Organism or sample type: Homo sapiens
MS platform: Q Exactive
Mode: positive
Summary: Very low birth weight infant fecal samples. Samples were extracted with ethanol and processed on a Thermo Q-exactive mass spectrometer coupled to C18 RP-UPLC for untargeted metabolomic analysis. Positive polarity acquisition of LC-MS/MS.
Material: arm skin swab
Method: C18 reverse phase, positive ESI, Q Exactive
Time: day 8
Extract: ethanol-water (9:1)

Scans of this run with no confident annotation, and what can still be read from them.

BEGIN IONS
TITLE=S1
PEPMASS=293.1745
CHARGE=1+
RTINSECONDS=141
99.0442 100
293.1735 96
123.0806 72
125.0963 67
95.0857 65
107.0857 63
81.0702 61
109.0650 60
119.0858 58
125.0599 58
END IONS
The ion is C17H25O4+. A better scan would help confirm this. Confidence 0.94.

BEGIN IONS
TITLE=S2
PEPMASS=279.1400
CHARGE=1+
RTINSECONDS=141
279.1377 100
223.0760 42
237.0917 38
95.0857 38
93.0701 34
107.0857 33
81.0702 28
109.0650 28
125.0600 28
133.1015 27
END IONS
Tentative composition C19H19O2+. A better scan would help confirm this. Confidence 0.83.

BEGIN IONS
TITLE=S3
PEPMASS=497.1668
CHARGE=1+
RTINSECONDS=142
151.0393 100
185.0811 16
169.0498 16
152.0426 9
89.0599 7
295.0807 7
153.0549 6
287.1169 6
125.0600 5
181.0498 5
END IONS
Tentatively COc1cc(C(=O)OCC2OC(Oc3cc(OC)c(OC)c(OC)c3)C(O)C(O)C2O)ccc1O or a related isomer (C23H28O12, [M+H]+). Class: Tannins. Confidence 0.52.
Chance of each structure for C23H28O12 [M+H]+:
- COc1cc(C(=O)OCC2OC(Oc3cc(OC)c(OC)c(OC)c3)C(O)C(O)C2O)ccc1O 0.52
- something else 0.48
